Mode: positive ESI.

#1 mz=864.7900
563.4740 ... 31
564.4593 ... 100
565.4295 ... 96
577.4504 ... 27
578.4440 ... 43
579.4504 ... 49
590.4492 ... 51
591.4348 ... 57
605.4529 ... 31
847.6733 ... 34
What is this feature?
Ion formula probably C54H104NO6+. The selected precursor is its M+2 isotope peak. tR 1669 s.

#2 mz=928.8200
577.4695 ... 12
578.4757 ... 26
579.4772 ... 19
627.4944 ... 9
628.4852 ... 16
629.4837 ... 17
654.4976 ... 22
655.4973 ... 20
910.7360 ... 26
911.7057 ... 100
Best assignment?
Ion formula probably C59H108NO6+. The selected precursor is its M+2 isotope peak. tR 1670 s.

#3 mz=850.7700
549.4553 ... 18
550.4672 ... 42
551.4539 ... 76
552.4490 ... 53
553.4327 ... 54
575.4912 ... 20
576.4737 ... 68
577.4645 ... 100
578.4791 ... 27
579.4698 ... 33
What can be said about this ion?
Ion formula probably C53H102NO6+. The selected precursor is its M+2 isotope peak. tR 1672 s.

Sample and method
Organism or sample type: Homo sapiens
Instrument: LTQ Velos ETD
Preparation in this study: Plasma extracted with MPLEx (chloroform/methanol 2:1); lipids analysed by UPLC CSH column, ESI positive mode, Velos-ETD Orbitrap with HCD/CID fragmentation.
Material: blood plasma
Clinical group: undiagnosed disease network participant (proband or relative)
Method: LC-MS/MS lipidomics, positive mode
Dataset: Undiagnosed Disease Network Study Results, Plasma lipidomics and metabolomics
